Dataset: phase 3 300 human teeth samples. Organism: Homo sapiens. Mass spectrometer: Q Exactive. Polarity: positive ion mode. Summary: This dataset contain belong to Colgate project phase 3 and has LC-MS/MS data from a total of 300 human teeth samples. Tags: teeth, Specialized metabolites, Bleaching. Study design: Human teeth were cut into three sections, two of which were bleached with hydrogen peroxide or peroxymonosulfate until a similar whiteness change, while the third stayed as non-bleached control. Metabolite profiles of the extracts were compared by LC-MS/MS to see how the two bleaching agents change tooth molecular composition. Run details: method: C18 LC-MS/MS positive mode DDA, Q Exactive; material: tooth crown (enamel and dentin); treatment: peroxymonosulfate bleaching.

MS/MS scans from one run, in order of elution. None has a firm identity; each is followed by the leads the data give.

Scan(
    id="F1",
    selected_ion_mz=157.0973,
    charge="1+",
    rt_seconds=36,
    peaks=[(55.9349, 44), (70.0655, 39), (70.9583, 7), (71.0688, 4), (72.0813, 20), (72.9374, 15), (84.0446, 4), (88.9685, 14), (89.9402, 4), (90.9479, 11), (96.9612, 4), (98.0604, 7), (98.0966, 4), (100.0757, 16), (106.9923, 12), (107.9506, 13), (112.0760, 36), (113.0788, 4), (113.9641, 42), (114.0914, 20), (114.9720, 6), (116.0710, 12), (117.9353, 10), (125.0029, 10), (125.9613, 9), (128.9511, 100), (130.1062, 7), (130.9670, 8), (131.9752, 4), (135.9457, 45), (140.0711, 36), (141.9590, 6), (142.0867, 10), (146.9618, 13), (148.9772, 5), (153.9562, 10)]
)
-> C7H13N2O2+; most likely C7H12N2O2 as [M+H]+. No structure assigned. Some main peaks are unassigned, so the spectrum may be mixed.

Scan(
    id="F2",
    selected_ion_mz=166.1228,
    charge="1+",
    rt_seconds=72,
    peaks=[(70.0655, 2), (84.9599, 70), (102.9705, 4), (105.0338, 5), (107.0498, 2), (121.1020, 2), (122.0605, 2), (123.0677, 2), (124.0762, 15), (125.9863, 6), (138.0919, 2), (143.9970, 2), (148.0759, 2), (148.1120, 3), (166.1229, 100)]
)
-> Ion formula probably C10H16NO+.

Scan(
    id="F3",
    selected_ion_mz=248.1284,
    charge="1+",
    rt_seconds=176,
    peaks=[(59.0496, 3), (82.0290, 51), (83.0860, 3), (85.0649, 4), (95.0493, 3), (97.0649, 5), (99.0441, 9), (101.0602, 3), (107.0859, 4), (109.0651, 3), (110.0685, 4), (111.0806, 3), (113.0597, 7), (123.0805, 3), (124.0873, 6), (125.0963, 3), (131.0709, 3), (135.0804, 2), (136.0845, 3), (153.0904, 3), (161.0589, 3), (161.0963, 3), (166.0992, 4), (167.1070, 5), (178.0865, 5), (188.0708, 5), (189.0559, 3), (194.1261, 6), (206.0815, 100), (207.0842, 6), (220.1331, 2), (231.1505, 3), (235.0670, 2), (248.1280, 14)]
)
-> C14H18NO3+; most likely C14H17NO3 as [M+H]+. No structure assigned.
Annotated peaks: 82.0290 C4H4NO+ | 85.0649 C5H9O+ | 97.0649 C6H9O+ | 99.0441 C5H7O2+ | 107.0859 C8H11+ | 113.0597 C6H9O2+ | 167.1070 C10H15O2+ loss of C4H3NO | 178.0865 C10H12NO2+ loss of C4H6O | 188.0708 C11H10NO2+ loss of C3H8O | 206.0815 C11H12NO3+ loss of C3H6 | 248.1280 C14H18NO3+ precursor

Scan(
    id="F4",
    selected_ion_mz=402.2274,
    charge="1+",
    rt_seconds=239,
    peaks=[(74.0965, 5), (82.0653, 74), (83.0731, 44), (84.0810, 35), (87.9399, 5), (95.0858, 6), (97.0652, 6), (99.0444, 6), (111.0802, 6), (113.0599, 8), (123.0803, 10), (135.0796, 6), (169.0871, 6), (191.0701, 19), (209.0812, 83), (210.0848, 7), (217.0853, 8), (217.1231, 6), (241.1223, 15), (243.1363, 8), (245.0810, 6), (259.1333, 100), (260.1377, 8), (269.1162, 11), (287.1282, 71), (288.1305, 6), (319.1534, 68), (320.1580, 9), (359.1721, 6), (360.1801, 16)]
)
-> Ion formula probably C23H32NO5+.
Annotated peaks: 74.0965 C4H12N+ | 82.0653 C5H8N+ | 84.0810 C5H10N+ | 95.0858 C7H11+ | 97.0652 C6H9O+ | 99.0444 C5H7O2+ | 111.0802 C7H11O+ | 113.0599 C6H9O2+ | 169.0871 C9H13O3+ | 191.0701 C11H11O3+ | 209.0812 C11H13O4+ | 217.1231 C14H17O2+ | 241.1223 C16H17O2+ | 245.0810 C14H13O4+ | 259.1333 C16H19O3+ | 287.1282 C17H19O4+ | 360.1801 C20H26NO5+ loss of C3H6

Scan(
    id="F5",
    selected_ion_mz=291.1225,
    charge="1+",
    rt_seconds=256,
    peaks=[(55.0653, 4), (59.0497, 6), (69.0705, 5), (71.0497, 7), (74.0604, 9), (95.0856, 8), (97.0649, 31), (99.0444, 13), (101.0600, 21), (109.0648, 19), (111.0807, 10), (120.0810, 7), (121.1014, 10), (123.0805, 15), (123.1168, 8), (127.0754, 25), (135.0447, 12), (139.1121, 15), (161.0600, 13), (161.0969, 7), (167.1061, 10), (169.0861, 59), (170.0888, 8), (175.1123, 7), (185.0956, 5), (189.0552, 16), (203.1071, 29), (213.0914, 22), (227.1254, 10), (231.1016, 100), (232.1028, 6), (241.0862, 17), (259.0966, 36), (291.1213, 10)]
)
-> C16H19O5+; most likely C16H18O5 as [M+H]+. No structure assigned.
Annotated peaks: 59.0497 C3H7O+ | 69.0705 C5H9+ | 71.0497 C4H7O+ | 95.0856 C7H11+ | 97.0649 C6H9O+ | 99.0444 C5H7O2+ | 101.0600 C5H9O2+ | 109.0648 C7H9O+ | 111.0807 C7H11O+ | 121.1014 C9H13+ | 123.1168 C9H15+ | 127.0754 C7H11O2+ | 135.0447 C8H7O2+ | 139.1121 C9H15O+ | 161.0600 C10H9O2+ | 161.0969 C11H13O+ | 167.1061 C10H15O2+ | 169.0861 C9H13O3+ | 175.1123 C12H15O+ | 185.0956 C13H13O+ | 189.0552 C11H9O3+ | 203.1071 C13H15O2+ loss of C3H4O3 | 213.0914 C14H13O2+ loss of C2H6O3 | 231.1016 C14H15O3+ loss of C2H4O2 | 241.0862 C15H13O3+ loss of CH6O2 | 259.0966 C15H15O4+ loss of CH4O | 291.1213 C16H19O5+ precursor

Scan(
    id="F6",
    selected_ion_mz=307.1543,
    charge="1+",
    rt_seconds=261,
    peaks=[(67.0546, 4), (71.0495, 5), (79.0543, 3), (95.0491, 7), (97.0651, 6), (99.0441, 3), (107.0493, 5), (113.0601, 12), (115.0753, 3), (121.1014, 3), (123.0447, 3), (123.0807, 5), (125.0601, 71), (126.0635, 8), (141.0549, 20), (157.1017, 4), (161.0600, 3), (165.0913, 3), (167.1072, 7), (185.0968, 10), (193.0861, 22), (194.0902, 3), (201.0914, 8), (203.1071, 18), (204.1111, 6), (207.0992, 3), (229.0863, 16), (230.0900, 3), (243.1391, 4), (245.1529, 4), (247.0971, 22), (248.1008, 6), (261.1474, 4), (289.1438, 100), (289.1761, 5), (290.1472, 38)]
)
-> C17H23O5+; most likely C17H22O5 as [M+H]+. No structure assigned.
Annotated peaks: 67.0546 C5H7+ | 71.0495 C4H7O+ | 95.0491 C6H7O+ | 97.0651 C6H9O+ | 107.0493 C7H7O+ | 113.0601 C6H9O2+ | 125.0601 C7H9O2+ | 141.0549 C7H9O3+ | 157.1017 C12H13+ | 167.1072 C10H15O2+ | 185.0968 C13H13O+ | 193.0861 C11H13O3+ | 201.0914 C13H13O2+ | 203.1071 C13H15O2+ | 229.0863 C14H13O3+ loss of C3H10O2 | 243.1391 C16H19O2+ loss of CH2O2 + H2O | 247.0971 C14H15O4+ loss of C3H8O | 289.1438 C17H21O4+ loss of H2O

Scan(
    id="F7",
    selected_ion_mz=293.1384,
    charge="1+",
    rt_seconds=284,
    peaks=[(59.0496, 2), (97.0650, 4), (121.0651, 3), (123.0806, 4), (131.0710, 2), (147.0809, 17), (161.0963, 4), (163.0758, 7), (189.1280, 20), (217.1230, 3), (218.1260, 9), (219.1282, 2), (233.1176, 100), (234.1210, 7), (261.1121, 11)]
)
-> C16H21O5+; most likely C16H20O5 as [M+H]+. No structure assigned.
Annotated peaks: 147.0809 C10H11O+ | 163.0758 C10H11O2+ | 189.1280 C13H17O+ | 233.1176 C14H17O3+ loss of C2H4O2 | 261.1121 C15H17O4+ loss of CH4O

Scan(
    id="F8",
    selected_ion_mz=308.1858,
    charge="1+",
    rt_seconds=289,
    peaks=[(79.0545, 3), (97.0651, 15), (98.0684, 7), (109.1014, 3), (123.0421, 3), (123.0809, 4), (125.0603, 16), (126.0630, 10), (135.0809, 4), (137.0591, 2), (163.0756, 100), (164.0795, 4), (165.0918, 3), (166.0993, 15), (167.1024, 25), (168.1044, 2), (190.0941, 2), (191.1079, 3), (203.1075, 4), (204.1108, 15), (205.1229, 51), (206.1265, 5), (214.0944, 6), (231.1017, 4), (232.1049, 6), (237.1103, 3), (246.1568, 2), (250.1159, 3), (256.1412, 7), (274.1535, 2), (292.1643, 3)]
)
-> C17H26NO4+; most likely C17H22O4 as [M+NH4]+. No structure assigned.
Annotated peaks: 97.0651 C6H9O+ | 125.0603 C7H9O2+ | 163.0756 C10H11O2+ | 166.0993 C10H14O2+• | 203.1075 C13H15O2+ | 205.1229 C13H17O2+

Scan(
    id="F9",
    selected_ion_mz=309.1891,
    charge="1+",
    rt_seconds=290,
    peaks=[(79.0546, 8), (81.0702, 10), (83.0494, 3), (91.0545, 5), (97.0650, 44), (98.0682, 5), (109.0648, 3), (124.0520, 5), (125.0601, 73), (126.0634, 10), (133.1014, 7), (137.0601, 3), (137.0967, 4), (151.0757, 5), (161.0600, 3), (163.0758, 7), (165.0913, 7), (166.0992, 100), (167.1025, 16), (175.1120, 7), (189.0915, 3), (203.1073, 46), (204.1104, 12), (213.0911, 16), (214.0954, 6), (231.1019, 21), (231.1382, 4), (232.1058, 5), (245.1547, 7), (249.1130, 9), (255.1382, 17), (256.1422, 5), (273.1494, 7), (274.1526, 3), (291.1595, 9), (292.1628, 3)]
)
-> Ion formula probably C17H26NO4+. The selected precursor is its M+1 isotope peak.

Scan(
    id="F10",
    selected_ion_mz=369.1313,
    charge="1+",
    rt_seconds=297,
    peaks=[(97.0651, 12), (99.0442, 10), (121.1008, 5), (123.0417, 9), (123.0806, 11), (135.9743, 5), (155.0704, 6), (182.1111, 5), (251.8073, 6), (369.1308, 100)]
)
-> Ion formula probably C19H22NaO6+.
Annotated peaks: 97.0651 C6H9O+ | 99.0442 C5H7O2+ | 121.1008 C9H13+ | 123.0417 C5H8NaO2+ | 155.0704 C8H11O3+ | 369.1308 C19H22NaO6+ precursor

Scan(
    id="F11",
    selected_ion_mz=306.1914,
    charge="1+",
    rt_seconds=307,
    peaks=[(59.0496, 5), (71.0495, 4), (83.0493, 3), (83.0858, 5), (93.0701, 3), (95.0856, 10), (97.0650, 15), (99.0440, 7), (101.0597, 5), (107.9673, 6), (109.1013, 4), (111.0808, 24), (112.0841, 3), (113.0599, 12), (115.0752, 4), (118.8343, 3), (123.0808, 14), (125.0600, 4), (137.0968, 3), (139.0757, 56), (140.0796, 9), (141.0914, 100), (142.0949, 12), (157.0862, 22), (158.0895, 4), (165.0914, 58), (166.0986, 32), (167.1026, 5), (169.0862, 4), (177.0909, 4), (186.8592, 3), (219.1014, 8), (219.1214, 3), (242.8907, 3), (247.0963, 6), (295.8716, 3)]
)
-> C14H28NO6+; most likely C14H24O6 as [M+NH4]+. No structure assigned.
Annotated peaks: 59.0496 C3H7O+ | 83.0858 C6H11+ | 95.0856 C7H11+ | 97.0650 C6H9O+ | 99.0440 C5H7O2+ | 101.0597 C5H9O2+ | 111.0808 C7H11O+ | 113.0599 C6H9O2+ | 115.0752 C6H11O2+ | 139.0757 C8H11O2+ | 141.0914 C8H13O2+ | 157.0862 C8H13O3+ | 165.0914 C10H13O2+ | 166.0986 C10H14O2+• | 177.0909 C11H13O2+

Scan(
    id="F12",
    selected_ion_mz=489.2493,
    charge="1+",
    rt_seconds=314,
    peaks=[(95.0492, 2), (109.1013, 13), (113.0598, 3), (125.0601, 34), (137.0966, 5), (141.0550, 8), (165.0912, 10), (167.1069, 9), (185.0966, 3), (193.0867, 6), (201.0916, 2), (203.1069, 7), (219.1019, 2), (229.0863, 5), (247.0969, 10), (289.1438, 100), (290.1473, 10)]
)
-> Formula candidates: C27H37O8+, score 0.85. Assuming C27H37O8+: fragment formulas: 289.1438 C17H21O4+, 247.0969 C14H15O4+, 229.0863 C14H13O3+, 203.1069 C13H15O2+, 193.0867 C11H13O3+, 167.1069 C10H15O2+, 165.0912 C10H13O2+, 141.0550 C7H9O3+, 137.0966 C9H13O+, 125.0601 C7H9O2+, 109.1013 C8H13+. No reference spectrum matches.

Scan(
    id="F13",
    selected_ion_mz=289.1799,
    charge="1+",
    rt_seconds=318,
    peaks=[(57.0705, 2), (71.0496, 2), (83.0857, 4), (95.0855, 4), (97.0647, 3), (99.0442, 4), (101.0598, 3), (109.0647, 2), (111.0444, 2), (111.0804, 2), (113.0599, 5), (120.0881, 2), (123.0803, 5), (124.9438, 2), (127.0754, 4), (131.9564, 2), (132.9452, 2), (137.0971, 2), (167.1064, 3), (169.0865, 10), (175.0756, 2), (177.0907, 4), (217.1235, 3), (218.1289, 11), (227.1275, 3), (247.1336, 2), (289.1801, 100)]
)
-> The ion is C18H25O3+.
Annotated peaks: 57.0705 C4H9+ | 71.0496 C4H7O+ | 83.0857 C6H11+ | 95.0855 C7H11+ | 97.0647 C6H9O+ | 99.0442 C5H7O2+ | 101.0598 C5H9O2+ | 109.0647 C7H9O+ | 111.0444 C6H7O2+ | 111.0804 C7H11O+ | 113.0599 C6H9O2+ | 127.0754 C7H11O2+ | 137.0971 C9H13O+ | 167.1064 C10H15O2+ | 169.0865 C9H13O3+ | 175.0756 C11H11O2+ | 177.0907 C11H13O2+ | 217.1235 C14H17O2+ loss of C4H8O | 247.1336 C15H19O3+ loss of C3H6 | 289.1801 C18H25O3+ precursor

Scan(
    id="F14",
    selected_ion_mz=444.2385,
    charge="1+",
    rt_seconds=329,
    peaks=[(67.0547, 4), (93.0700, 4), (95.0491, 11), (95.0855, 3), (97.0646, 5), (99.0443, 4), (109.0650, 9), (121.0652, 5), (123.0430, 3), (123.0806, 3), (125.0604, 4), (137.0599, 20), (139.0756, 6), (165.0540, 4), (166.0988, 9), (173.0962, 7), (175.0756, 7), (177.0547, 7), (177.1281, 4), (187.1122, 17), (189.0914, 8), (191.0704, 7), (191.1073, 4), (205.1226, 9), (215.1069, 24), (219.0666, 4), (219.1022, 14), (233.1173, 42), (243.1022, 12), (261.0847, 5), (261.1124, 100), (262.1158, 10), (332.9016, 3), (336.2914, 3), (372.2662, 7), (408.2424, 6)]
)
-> C25H34NO6+; most likely C25H30O6 as [M+NH4]+. No structure assigned.
Annotated peaks: 67.0547 C5H7+ | 95.0491 C6H7O+ | 97.0646 C6H9O+ | 99.0443 C5H7O2+ | 109.0650 C7H9O+ | 121.0652 C8H9O+ | 137.0599 C8H9O2+ | 139.0756 C8H11O2+ | 173.0962 C12H13O+ | 175.0756 C11H11O2+ | 177.0547 C10H9O3+ | 187.1122 C13H15O+ | 189.0914 C12H13O2+ | 191.0704 C11H11O3+ | 191.1073 C12H15O2+ | 205.1226 C13H17O2+ | 215.1069 C14H15O2+ | 219.0666 C12H11O4+ | 219.1022 C13H15O3+ | 233.1173 C14H17O3+ | 243.1022 C15H15O3+ | 261.1124 C15H17O4+

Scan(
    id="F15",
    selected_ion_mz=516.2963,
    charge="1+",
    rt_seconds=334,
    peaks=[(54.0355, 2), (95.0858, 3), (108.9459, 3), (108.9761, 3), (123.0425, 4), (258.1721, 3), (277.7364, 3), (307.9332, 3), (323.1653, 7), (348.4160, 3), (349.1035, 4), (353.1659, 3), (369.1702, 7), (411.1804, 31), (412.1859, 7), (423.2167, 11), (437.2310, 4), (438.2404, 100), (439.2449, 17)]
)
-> C29H42NO7+; most likely C29H38O7 as [M+NH4]+. No structure assigned.
Annotated peaks: 323.1653 C21H23O3+ | 369.1702 C22H25O5+ | 423.2167 C26H31O5+ loss of C3H11NO2 | 438.2404 C27H34O5+•

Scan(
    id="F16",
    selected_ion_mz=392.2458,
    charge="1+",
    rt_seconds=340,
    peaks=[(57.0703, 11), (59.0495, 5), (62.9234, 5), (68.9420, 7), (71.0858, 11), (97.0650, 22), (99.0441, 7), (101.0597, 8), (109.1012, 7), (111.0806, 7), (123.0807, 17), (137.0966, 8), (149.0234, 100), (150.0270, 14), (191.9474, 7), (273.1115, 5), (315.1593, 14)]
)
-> By mass alone: 137.0966 C9H13O+, 111.0806 C7H11O+, 109.1012 C8H13+, 101.0597 C5H9O2+, 99.0441 C5H7O2+, 97.0650 C6H9O+, 71.0858 C5H11+, 59.0495 C3H7O+, 57.0703 C4H9+. Formula candidates: C19H38NO5S+, score 0.31. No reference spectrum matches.
